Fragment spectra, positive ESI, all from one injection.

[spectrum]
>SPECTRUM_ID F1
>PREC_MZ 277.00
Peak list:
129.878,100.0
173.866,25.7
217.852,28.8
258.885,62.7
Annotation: Reads as inorganic or metal-containing ion. This scan alone may not settle the call. tR 182 s.

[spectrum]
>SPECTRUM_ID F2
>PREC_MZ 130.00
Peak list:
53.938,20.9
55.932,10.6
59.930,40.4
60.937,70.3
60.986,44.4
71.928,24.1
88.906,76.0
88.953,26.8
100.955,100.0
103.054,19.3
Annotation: Reads as inorganic or metal-containing ion. tR 182 s.

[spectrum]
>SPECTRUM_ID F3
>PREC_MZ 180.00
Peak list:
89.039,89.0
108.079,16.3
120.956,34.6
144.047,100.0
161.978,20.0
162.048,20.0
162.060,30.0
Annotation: Reads as inorganic or metal-containing ion. This scan alone may not settle the call. tR 183 s.

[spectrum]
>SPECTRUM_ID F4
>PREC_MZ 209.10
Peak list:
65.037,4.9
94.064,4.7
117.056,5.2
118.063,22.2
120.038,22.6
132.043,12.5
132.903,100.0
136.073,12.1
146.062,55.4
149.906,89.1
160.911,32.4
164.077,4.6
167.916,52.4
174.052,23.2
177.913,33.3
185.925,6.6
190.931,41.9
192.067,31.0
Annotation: Reads as inorganic or metal-containing ion. This scan alone may not settle the call. tR 183 s.

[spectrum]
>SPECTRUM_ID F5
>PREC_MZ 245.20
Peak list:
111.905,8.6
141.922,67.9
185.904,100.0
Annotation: Reads as inorganic or metal-containing ion. This scan alone may not settle the call. tR 183 s.

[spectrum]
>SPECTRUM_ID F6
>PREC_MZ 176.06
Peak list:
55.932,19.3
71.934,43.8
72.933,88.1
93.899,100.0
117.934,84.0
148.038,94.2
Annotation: Reads as inorganic or metal-containing ion. This scan alone may not settle the call. tR 183 s.

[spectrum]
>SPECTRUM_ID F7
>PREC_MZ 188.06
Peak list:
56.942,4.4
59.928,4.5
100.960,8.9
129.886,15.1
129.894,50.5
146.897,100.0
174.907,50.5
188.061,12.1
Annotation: Reads as inorganic or metal-containing ion. tR 183 s.

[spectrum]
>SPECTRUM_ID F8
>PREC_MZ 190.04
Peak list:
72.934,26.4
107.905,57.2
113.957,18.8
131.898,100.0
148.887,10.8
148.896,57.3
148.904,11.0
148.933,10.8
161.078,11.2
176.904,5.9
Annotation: Reads as inorganic or metal-containing ion. tR 183 s.

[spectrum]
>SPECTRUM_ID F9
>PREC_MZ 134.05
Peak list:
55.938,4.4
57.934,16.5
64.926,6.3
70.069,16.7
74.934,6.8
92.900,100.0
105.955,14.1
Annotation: Reads as inorganic or metal-containing ion. tR 184 s.

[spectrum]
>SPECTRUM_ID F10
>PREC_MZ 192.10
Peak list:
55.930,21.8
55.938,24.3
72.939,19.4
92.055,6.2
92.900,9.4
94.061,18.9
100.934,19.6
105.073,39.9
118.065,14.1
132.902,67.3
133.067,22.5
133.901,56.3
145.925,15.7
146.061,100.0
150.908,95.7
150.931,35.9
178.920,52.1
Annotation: Reads as inorganic or metal-containing ion. This scan alone may not settle the call. tR 184 s.

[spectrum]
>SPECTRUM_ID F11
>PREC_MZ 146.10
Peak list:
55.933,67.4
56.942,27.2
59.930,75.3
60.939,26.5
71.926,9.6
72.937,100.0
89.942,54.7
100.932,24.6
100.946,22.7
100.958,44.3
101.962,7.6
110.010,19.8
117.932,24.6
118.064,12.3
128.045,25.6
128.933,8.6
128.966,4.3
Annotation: Reads as inorganic or metal-containing ion. tR 184 s.

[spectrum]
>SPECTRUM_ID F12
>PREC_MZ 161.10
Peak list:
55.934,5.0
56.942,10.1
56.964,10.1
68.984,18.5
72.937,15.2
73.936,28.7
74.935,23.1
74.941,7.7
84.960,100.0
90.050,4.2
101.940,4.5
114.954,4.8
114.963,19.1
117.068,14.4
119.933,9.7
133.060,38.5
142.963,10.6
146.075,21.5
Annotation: Reads as inorganic or metal-containing ion. This scan alone may not settle the call. tR 184 s.

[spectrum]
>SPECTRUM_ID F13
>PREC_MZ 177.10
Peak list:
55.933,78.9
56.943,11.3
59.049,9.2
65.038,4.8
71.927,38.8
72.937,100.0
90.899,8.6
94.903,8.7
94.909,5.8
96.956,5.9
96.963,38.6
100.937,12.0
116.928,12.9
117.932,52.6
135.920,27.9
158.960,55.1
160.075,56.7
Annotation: Reads as inorganic or metal-containing ion. The spectrum may be mixed. tR 184 s.

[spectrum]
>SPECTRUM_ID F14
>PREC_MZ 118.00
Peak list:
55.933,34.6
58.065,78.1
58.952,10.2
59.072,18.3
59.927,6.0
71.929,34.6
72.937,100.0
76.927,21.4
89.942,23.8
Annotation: Reads as inorganic or metal-containing ion. tR 184 s.

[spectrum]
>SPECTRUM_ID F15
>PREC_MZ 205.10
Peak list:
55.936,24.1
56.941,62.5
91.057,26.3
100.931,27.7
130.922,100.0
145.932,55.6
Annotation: Reads as inorganic or metal-containing ion. This scan alone may not settle the call. tR 185 s.

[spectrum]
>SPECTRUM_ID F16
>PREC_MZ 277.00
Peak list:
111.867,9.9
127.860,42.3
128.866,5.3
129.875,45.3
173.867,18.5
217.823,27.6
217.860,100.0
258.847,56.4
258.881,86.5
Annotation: Reads as inorganic or metal-containing ion. tR 185 s.

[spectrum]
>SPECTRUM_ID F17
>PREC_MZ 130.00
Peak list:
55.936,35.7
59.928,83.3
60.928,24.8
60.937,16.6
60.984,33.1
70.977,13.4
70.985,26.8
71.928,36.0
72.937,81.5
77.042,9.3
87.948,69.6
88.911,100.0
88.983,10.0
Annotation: Reads as inorganic or metal-containing ion. This scan alone may not settle the call. tR 185 s.

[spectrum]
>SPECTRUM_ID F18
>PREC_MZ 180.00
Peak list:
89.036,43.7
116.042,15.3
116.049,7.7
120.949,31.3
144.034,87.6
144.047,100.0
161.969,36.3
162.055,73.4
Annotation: Reads as inorganic or metal-containing ion. This scan alone may not settle the call. tR 185 s.

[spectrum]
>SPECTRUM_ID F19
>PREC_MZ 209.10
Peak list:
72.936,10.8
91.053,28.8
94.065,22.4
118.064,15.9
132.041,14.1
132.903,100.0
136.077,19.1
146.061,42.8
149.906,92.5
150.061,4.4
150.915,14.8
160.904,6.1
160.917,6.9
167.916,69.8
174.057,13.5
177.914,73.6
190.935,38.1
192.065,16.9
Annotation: Reads as inorganic or metal-containing ion. tR 185 s.

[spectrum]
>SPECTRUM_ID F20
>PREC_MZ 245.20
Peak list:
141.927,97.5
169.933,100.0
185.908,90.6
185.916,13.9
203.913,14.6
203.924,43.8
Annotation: Reads as inorganic or metal-containing ion. This scan alone may not settle the call. tR 185 s.

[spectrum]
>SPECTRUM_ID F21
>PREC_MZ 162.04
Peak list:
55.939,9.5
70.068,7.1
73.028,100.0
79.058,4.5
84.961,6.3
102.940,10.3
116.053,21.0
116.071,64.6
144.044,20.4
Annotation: Unknown. tR 186 s.

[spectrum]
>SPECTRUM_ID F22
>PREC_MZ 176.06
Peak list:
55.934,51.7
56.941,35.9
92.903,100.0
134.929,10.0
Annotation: Reads as inorganic or metal-containing ion. This scan alone may not settle the call. tR 186 s.

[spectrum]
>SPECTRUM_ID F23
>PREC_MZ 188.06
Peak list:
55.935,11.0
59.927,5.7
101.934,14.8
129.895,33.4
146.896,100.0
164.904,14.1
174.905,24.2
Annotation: Reads as inorganic or metal-containing ion. tR 186 s.

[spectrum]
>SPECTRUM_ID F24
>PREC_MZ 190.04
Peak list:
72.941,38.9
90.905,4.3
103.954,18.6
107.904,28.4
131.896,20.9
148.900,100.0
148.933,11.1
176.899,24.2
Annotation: Reads as inorganic or metal-containing ion. tR 186 s.

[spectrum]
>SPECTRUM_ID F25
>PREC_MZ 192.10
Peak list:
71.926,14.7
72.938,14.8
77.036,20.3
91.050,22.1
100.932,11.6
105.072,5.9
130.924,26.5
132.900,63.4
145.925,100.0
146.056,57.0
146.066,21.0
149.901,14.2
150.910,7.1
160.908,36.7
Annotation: Reads as inorganic or metal-containing ion. This scan alone may not settle the call. tR 186 s.

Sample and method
Mass spectrometer: ABI Sciex 5600 TripleTOF
Study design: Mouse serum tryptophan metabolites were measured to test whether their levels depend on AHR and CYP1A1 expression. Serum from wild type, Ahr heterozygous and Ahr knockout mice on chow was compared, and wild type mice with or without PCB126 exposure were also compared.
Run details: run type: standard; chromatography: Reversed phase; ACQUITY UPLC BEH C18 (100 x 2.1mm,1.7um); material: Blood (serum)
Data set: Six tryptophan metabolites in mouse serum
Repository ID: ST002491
